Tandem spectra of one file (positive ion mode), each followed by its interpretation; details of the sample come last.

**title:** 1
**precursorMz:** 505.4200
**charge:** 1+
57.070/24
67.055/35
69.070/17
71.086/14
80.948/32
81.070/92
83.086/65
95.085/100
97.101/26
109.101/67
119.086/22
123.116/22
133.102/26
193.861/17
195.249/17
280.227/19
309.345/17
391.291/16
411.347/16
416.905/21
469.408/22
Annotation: Fragments with one fitting formula: 109.101 C8H13+, 95.085 C7H11+, 83.086 C6H11+, 81.070 C6H9+, 67.055 C5H7+. RT = 8.3 min

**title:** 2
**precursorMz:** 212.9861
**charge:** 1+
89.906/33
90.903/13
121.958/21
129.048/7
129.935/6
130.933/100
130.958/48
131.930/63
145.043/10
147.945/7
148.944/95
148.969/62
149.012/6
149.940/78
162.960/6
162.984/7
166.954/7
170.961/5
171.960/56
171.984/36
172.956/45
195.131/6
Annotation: Reads as inorganic or metal-containing ion. RT = 8.4 min

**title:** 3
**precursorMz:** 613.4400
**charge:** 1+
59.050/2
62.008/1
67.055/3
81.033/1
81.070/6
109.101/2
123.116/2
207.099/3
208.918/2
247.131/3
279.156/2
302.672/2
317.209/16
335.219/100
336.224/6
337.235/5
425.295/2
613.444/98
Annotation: Peaks explained: 335.219 C18H32NaO4+, 317.209 C18H30NaO3+, 81.070 C6H9+. Tentative composition C36H62NaO6+. RT = 8.4 min

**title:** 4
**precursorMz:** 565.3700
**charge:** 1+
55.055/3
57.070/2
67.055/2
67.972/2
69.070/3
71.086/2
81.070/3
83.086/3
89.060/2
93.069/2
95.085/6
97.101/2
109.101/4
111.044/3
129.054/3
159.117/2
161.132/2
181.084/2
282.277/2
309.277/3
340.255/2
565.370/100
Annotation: C30H54NaO8+; most likely C30H54O8 as [M+Na]+. No structure assigned. Another ion of the same compound would help confirm this. RT = 8.4 min

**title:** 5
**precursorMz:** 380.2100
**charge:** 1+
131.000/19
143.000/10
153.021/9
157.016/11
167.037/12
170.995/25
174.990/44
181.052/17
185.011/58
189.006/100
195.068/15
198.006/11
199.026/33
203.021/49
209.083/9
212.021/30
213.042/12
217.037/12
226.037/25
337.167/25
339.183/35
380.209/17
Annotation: Reads as metal adduct ion. RT = 8.4 min

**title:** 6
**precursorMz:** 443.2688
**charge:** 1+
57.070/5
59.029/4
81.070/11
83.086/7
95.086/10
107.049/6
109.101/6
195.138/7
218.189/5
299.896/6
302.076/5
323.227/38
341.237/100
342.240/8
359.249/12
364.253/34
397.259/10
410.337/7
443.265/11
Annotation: Fragments with one fitting formula: 109.101 C8H13+, 95.086 C7H11+, 83.086 C6H11+, 81.070 C6H9+, 57.070 C4H9+. Ranked ion formulas (unconfirmed): C21H39N4O4S+ (score 0.16, explains 80%). RT = 8.4 min

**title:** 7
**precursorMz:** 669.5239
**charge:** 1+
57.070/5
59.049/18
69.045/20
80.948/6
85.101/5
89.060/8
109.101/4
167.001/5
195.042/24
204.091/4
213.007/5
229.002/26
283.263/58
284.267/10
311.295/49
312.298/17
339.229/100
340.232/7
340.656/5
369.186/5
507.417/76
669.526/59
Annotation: Fragments with one fitting formula: 89.060 C4H9O2+, 85.101 C6H13+, 69.045 C3H5N2+, 59.049 C3H7O+. RT = 8.4 min

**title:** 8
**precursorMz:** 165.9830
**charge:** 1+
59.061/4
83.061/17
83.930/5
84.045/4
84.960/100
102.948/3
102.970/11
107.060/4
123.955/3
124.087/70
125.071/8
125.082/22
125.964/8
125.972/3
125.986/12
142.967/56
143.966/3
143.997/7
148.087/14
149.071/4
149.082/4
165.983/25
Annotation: Unknown. RT = 8.4 min

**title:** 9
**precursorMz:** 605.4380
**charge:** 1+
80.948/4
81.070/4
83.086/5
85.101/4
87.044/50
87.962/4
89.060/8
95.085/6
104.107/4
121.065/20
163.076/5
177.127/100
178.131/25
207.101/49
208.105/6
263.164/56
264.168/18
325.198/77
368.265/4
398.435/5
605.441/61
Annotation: Fragments with one fitting formula: 95.085 C7H11+, 89.060 C4H9O2+, 87.044 C4H7O2+, 83.086 C6H11+. Ranked ion formulas (unconfirmed): C31H61N2O9+ (score 0.13, explains 95%). RT = 8.4 min

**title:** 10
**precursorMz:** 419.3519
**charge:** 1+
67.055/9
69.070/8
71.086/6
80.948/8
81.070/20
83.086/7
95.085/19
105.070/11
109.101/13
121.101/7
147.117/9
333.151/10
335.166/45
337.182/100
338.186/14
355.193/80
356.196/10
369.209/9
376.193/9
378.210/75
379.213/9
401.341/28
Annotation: Mass differences fit H2O to 401.341. Tentative composition C27H47O3+. Another ion of the same compound would help confirm this. Much of the strong signal is not assigned to this ion. RT = 8.4 min

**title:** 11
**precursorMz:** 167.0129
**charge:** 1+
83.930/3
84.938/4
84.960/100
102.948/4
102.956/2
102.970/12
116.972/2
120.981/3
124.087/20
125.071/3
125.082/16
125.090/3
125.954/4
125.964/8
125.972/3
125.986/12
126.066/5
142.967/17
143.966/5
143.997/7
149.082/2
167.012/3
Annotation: Reads as inorganic or metal-containing ion. RT = 8.4 min

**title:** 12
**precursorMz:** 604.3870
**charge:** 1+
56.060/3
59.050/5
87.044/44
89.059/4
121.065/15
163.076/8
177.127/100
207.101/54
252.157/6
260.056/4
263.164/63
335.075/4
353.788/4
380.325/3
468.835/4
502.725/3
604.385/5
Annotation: Main product ions: 263.164 C16H23O3+, 207.101 C12H15O3+, 177.127 C12H17O+, 163.076 C10H11O2+, 121.065 C8H9O+, 87.044 C4H7O2+. [M+NH4]+ of C34H50O8, probably Cc1cc(CCC(=O)OCCOCCOCCOC(=O)CCc2cc(C)c(O)c(C(C)(C)C)c2)cc(C(C)(C)C)c1O. Class: Benzene and substituted derivatives. RT = 8.4 min.
Ranked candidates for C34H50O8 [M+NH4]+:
- Cc1cc(CCC(=O)OCCOCCOCCOC(=O)CCc2cc(C)c(O)c(C(C)(C)C)c2)cc(C(C)(C)C)c1O: 0.83
- something else: 0.17

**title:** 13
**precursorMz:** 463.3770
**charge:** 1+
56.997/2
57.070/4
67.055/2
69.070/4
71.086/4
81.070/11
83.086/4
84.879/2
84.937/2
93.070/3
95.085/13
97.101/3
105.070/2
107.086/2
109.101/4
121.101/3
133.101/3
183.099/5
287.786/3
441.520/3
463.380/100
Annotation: Fragments with one fitting formula: 109.101 C8H13+, 95.085 C7H11+, 83.086 C6H11+, 81.070 C6H9+, 69.070 C5H9+. RT = 8.4 min

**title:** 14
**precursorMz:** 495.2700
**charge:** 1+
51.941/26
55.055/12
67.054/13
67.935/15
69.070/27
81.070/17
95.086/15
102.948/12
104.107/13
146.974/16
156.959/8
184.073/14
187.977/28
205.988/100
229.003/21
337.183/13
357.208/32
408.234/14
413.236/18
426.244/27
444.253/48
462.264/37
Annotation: Fragments with one fitting formula: 104.107 C5H14NO+, 95.086 C7H11+, 81.070 C6H9+, 69.070 C5H9+, 67.054 C5H7+. RT = 8.5 min

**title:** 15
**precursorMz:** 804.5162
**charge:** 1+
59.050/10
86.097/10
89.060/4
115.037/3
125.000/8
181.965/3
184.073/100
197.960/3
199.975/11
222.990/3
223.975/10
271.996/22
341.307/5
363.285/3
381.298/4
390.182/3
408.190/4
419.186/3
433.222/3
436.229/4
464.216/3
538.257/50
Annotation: Tentative composition C43H76NNaO9P+. Another ion of the same compound would help confirm this. RT = 8.5 min

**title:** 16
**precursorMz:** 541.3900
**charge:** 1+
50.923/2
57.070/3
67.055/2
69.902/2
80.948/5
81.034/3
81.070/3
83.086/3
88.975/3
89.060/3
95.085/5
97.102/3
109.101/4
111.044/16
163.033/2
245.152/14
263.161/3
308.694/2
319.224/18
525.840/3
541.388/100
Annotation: Fragments with one fitting formula: 111.044 C6H7O2+, 109.101 C8H13+, 95.085 C7H11+, 81.070 C6H9+, 81.034 C5H5O+. RT = 8.5 min

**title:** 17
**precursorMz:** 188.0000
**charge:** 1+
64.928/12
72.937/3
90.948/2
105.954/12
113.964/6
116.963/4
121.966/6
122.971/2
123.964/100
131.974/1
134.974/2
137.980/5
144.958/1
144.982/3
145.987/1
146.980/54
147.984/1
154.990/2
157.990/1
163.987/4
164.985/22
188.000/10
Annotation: Reads as inorganic or metal-containing ion. RT = 8.5 min

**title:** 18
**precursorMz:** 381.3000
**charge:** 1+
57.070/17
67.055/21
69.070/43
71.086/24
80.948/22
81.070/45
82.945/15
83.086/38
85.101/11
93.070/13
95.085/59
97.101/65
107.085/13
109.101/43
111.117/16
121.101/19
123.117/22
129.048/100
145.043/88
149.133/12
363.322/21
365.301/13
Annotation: Main product ions: 97.101 C7H13+, 95.085 C7H11+, 81.070 C6H9+. Composition C23H41O4+; not identified further. RT = 8.5 min

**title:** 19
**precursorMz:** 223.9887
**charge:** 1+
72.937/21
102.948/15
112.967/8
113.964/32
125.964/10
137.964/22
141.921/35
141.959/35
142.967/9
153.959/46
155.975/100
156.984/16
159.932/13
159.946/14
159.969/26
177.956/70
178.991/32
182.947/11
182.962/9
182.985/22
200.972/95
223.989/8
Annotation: Reads as inorganic or metal-containing ion. RT = 8.5 min

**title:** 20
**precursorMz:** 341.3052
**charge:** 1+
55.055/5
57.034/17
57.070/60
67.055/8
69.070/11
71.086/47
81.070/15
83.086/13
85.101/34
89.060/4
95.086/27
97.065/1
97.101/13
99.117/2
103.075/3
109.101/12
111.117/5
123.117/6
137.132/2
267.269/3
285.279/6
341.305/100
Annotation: A weak lead: MG 18:0, C21H42O4, [M+H-H2O]+. RT = 8.5 min

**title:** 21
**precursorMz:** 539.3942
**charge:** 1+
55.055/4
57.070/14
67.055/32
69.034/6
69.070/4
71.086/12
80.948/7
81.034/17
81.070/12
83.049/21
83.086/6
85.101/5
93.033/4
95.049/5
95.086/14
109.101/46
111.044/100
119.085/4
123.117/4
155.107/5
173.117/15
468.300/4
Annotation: Ranked ion formulas (unconfirmed): C31H55O7+ (score 0.82, explains 96%). Top candidate: [M+H]+ of C31H54O7. Under C31H55O7+: assigned ions: 111.044 C6H7O2+, 109.101 C8H13+, 83.049 C5H7O+, 67.055 C5H7+. RT = 8.5 min

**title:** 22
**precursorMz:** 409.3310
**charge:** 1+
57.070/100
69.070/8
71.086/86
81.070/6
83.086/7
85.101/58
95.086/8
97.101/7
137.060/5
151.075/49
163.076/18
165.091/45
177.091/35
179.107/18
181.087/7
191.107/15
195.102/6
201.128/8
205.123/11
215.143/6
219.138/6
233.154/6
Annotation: Tentative composition C25H45O4+. This scan alone may not settle the call. RT = 8.5 min

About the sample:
Sample origin: Mus musculus
Acquired on: Q Exactive
Method: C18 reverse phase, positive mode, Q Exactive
Extract: methanol-water (4:1)
Treatment: sleep deprivation
Strain: C57BL/6N
Material: serum
Project: ONR Primary - plasma
